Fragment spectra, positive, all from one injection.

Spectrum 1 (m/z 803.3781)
803.379,1.00 "C33H55N8O15+ precursor"
786.365,0.03
785.376,0.03
570.309,0.03
474.249,0.07
473.241,0.13
472.239,0.79
470.224,0.04
455.210,0.08
454.231,0.07 "C25H32N3O5+"
445.249,0.08
444.244,0.37
431.219,0.06
427.217,0.06
374.179,0.03
373.175,0.17
357.209,0.03 "C15H33O9+"
356.149,0.08
355.162,0.12
344.142,0.05
333.147,0.07
332.146,0.54 "C14H18N7O3+"
327.166,0.08
258.143,0.15 "C11H20N3O4+"
245.076,0.04 "C9H13N2O6+"
241.119,0.03
240.133,0.10 "C11H18N3O3+"
235.091,0.09 "C8H15N2O6+"
230.151,0.08
203.104,0.09 "C9H11N6+"
197.127,0.03
187.106,0.03 "C8H15N2O3+"
185.092,0.12 "C8H13N2O3+"
183.148,0.03 "C10H19N2O+"
166.086,0.03
129.102,0.07 "C6H13N2O+"
Interpretation: Ion formula probably C33H55N8O15+. Retention 2.6 min.
Structure candidates for C33H54N8O15 [M+H]+, most likely first: CC(C)C(NC(=O)C(CC(=O)O)NC(=O)C(CCC(=O)O)NC(=O)C(N)CCCCN)C(=O)N1CCCC1C(=O)NC(CO)C(=O)NC(CCC(=O)O)C(=O)O (in silico) 12% | not listed 88%

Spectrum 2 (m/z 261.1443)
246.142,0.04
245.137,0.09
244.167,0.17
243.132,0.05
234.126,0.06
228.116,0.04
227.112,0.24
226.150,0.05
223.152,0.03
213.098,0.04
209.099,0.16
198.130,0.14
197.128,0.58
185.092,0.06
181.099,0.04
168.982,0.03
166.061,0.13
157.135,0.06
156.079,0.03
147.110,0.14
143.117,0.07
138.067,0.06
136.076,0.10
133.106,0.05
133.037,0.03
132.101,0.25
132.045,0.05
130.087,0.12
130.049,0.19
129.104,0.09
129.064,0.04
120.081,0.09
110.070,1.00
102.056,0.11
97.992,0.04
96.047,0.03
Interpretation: Ion formula probably C11H21N2O5+. May be an in-source fragment. Some main peaks are unassigned, so the spectrum may be mixed. Retention 2.7 min.

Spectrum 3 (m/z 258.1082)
256.152,0.04
242.083,0.04
241.080,0.13 "C10H13N2O5+"
231.124,0.05
224.083,0.03
223.071,0.05
221.090,0.04
212.106,0.04
209.090,0.05
197.127,0.07
197.092,0.03
195.151,0.04
195.116,0.03
195.076,0.22 "C9H11N2O3+"
183.144,0.03
183.118,0.04
168.095,0.03
167.083,0.12
165.092,0.04
164.116,0.04
157.106,0.03
150.070,0.03
147.074,0.03
138.068,0.06
136.085,0.06 "C7H10N3+"
131.055,0.04
130.049,1.00 "C5H8NO3+"
129.101,0.06 "C6H13N2O+"
129.065,0.16 "C5H9N2O2+"
126.093,0.05
122.055,0.04
113.035,0.04 "C4H5N2O2+"
110.097,0.10 "C7H12N+"
110.067,0.12
96.083,0.03
95.063,0.04
Interpretation: C10H16N3O5+; most likely C10H15N3O5 as [M+H]+. No structure assigned. Class: Carboxylic acids and derivatives. Retention 2.3 min.

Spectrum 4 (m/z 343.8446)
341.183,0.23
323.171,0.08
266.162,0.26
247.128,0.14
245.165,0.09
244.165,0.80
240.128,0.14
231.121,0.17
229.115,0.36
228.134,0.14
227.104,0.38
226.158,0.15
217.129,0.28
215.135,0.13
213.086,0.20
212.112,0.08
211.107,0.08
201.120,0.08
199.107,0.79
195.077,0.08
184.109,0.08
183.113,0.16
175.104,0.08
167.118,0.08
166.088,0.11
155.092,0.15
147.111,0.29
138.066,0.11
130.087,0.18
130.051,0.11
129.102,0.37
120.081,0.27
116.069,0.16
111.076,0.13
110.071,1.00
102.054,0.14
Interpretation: Fragments with one fitting formula: 129.102 C6H13N2O+, 120.081 C8H10N+, 110.071 C5H8N3+, 102.054 C4H8NO2+. Often a marker: 120.081 (phenylalanine immonium), 110.071 (histidine immonium); isomers are possible. Retention 2.7 min.

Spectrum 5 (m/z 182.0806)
171.009,0.03
153.135,0.03
153.064,0.05
149.109,0.03
148.039,0.03
141.098,0.03
138.078,0.03
137.105,0.06
137.077,0.05
136.076,0.35
135.088,0.03
134.070,0.03
129.098,0.03
124.041,0.04
123.045,0.13
121.066,0.03
120.079,0.05 "C8H10N+"
120.050,0.13
119.048,1.00 "C8H7O+"
118.063,0.10
113.963,0.12
111.056,0.03
110.069,0.12
107.047,0.04
103.053,0.06 "C8H7+"
95.049,0.06 "C6H7O+"
Interpretation: Ion formula C9H12NO3+; adduct and structure open. This scan alone may not settle the call. Retention 2.2 min.

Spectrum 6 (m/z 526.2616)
526.261,0.22 "C22H36N7O8+ precursor"
509.251,0.03
508.251,0.12 "C22H34N7O7+"
438.218,0.02
437.215,0.10
419.204,0.05
410.224,0.02
409.218,0.08 "C18H29N6O5+"
397.217,0.05 "C17H29N6O5+"
392.204,0.02
391.208,0.09 "C18H27N6O4+"
362.182,0.02
342.217,0.02
341.218,0.08 "C16H29N4O4+"
340.199,0.04
308.171,0.03
279.108,0.03
254.150,0.02
251.149,0.04 "C12H19N4O2+"
244.165,0.07 "C11H22N3O3+"
234.122,0.03
228.115,0.10
227.113,1.00 "C9H15N4O3+"
223.153,0.03
209.103,0.17 "C9H13N4O2+"
187.070,0.09 "C7H11N2O4+"
185.093,0.02
181.107,0.05 "C8H13N4O+"
169.060,0.05 "C7H9N2O3+"
166.060,0.03
159.076,0.03
156.076,0.05 "C6H10N3O2+"
138.066,0.03
136.077,0.03
111.072,0.05
110.071,0.54 "C5H8N3+"
Interpretation: Tentatively CC(C)CC(NC(=O)CNC(=O)C(N)CCC(=O)O)C(=O)NC(Cc1cnc[nH]1)C(=O)NC(C)C(=O)O or a related isomer (C22H35N7O8, [M+H]+). Class: Polypeptides. Retention 2.5 min.
Structure candidates for C22H35N7O8 [M+H]+, most likely first: CC(C)CC(NC(=O)CNC(=O)C(N)CCC(=O)O)C(=O)NC(Cc1cnc[nH]1)C(=O)NC(C)C(=O)O 24% | CCC(C)C(NC(=O)CNC(=O)C(N)CCC(=O)O)C(=O)NC(Cc1cnc[nH]1)C(=O)NC(C)C(=O)O (in silico) 3% | not listed 73%

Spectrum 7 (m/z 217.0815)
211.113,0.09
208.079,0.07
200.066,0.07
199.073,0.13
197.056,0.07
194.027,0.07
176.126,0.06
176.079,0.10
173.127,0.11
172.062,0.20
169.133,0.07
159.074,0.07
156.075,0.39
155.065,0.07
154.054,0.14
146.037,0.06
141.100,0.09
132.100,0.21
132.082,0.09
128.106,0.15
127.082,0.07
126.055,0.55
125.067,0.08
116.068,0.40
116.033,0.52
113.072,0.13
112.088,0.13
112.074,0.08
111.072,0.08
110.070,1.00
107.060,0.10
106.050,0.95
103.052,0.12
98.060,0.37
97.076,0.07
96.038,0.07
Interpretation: Ion formula C8H13N2O5+; adduct and structure open. This scan alone may not settle the call. Retention 2.2 min.

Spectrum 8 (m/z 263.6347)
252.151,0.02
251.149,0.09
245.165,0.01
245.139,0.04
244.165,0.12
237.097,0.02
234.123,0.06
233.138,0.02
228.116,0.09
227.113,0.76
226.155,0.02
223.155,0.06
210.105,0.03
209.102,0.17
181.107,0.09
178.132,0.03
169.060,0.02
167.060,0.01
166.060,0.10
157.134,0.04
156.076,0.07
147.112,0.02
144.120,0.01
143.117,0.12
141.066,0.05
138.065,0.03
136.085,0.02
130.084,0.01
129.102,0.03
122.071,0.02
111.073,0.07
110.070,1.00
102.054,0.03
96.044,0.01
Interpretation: No annotation. Retention 2.5 min.

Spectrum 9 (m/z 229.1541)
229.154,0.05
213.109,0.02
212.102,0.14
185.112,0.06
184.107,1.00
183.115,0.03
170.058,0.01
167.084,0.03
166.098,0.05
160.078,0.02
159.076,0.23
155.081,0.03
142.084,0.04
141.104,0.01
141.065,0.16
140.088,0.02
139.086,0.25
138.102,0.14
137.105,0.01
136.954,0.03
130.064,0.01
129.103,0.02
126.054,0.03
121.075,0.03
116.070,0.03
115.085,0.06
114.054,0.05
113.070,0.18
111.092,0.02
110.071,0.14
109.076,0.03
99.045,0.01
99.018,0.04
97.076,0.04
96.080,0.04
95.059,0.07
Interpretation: Ion formula C11H21N2O3+; adduct and structure open. May be an in-source fragment. Some main peaks are unassigned, so the spectrum may be mixed. Retention 2.4 min.

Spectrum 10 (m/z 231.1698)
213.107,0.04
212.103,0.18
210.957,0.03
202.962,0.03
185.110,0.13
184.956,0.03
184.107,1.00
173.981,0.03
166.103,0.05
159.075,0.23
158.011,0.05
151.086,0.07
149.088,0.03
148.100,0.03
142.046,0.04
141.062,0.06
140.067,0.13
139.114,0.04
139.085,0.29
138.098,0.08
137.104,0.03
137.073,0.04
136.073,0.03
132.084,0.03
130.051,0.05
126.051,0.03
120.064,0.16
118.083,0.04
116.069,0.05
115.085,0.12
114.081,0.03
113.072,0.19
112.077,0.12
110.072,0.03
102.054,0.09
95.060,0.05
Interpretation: Fragments with one fitting formula: 159.075 C6H11N2O3+, 120.064 C4H10NO3+, 102.054 C4H8NO2+. Retention 2.7 min.

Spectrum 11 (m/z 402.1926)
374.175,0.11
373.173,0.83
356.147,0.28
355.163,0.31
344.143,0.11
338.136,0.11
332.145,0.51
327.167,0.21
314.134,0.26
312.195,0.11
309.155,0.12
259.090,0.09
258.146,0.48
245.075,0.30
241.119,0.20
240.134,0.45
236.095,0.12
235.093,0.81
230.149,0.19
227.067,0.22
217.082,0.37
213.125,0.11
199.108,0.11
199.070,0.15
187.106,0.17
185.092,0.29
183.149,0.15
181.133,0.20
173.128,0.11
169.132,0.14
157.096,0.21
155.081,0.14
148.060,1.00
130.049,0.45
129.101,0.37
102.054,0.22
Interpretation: Fragments with one fitting formula: 157.096 C7H13N2O2+, 148.060 C5H10NO4+, 130.049 C5H8NO3+, 102.054 C4H8NO2+. Retention 2.4 min.

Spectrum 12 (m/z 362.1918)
281.149,0.20 "C14H21N2O4+"
249.107,0.08 "C9H17N2O6+"
247.132,0.09
244.135,0.10
243.134,0.11
235.143,0.09 "C13H19N2O2+"
232.098,0.08
231.096,0.84 "C9H15N2O5+"
217.081,0.13 "C8H13N2O5+"
216.140,0.23
215.138,1.00 "C10H19N2O3+"
213.086,0.58 "C9H13N2O4+"
209.095,0.08
197.128,0.20 "C10H17N2O2+"
190.089,0.32
189.086,0.42 "C7H13N2O4+"
188.094,0.11 "C11H12N2O+•"
187.145,0.14
185.093,0.23 "C11H11N3+•"
183.147,0.15
181.061,0.08
173.129,0.09
170.115,0.10
170.078,0.09
169.063,0.09
157.097,0.09 "C7H13N2O2+"
152.058,0.13
140.071,0.16
138.052,0.15
130.105,0.08
130.049,0.17 "C5H8NO3+"
129.101,0.26 "C6H13N2O+"
120.066,0.40 "C4H10NO3+"
112.084,0.11
110.071,0.13 "C5H8N3+"
102.055,0.32 "C4H8NO2+"
Interpretation: Tentatively Glu-Leu-Thr, CC(C)CC(NC(=O)C(N)CCC(=O)O)C(=O)NC(C(=O)O)C(C)O or a related isomer (C15H27N3O7, [M+H]+). Retention 2.3 min.

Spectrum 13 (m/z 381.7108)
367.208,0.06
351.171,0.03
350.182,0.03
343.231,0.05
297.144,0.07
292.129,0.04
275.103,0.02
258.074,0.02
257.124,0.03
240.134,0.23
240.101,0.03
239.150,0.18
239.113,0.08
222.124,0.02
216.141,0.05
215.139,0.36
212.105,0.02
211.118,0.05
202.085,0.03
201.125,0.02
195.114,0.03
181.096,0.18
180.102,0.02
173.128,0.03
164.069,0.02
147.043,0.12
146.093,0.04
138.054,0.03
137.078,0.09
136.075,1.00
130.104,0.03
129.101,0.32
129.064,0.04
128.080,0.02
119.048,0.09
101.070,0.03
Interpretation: Fragments with one fitting formula: 136.075 C8H10NO+, 129.101 C6H13N2O+. Often a marker: 136.075 (tyrosine immonium); isomers are possible. Retention 2.4 min.

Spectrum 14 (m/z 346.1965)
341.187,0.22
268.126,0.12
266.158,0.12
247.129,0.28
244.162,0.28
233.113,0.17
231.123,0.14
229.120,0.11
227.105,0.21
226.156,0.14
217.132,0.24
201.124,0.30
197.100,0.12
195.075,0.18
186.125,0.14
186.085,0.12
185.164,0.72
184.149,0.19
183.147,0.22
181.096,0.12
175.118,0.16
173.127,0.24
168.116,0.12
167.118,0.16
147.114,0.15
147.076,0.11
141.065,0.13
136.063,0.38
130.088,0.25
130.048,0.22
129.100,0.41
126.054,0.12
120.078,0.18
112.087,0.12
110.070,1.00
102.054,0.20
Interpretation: Fragments with one fitting formula: 147.076 C5H11N2O3+, 141.065 C6H9N2O2+, 126.054 C6H8NO2+, 110.070 C5H8N3+, 102.054 C4H8NO2+. Often a marker: 110.070 (histidine immonium); isomers are possible. Retention 2.4 min.

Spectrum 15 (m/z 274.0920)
259.143,0.16
256.077,0.25
239.071,0.10
238.070,0.72 "C11H12NO5+"
226.072,0.10
210.071,0.08
194.083,0.08
192.066,1.00 "C10H10NO3+"
186.128,0.14
177.135,0.11
175.122,0.11
175.087,0.36
174.055,0.12 "C10H8NO2+"
168.109,0.08
165.073,0.08
164.069,0.82 "C9H10NO2+"
156.979,0.08
156.078,0.09
155.057,0.08
154.049,0.68 "C7H8NO3+"
147.047,0.12
146.057,0.10
142.049,0.55 "C6H8NO3+"
136.076,0.08 "C8H10NO+"
130.049,0.86 "C5H8NO3+"
129.102,0.13
126.055,0.09 "C6H8NO2+"
124.074,0.08 "C7H10NO+"
120.082,0.09
114.054,0.39 "C5H8NO2+"
112.073,0.09
109.030,0.17
108.081,0.09 "C7H10N+"
98.095,0.08 "C6H12N+"
98.035,0.13
97.028,0.92 "C5H5O2+"
Interpretation: Ion formula probably C11H16NO7+. Retention 2.6 min.

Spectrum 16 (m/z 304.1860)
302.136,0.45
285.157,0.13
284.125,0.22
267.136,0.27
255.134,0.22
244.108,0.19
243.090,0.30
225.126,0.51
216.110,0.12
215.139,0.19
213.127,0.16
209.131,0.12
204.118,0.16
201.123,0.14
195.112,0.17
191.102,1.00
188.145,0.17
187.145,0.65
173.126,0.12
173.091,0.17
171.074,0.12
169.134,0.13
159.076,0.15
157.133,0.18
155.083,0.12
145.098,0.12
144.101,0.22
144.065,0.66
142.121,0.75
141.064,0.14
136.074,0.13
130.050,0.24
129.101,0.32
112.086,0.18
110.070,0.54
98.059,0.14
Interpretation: Ion formula probably C13H26N3O5+. Retention 2.3 min.

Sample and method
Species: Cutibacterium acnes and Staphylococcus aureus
Acquired on: maXis
Preparation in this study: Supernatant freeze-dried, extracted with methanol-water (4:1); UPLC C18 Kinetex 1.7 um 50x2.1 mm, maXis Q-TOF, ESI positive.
Run details: treatment: coculture; medium: BHI broth, anaerobic; time: day 6; strain: KPA171202 and JE2; extract: methanol-water (4:1); material: culture supernatant
Title: C.acnes and S.aureus BHI coculture
Repository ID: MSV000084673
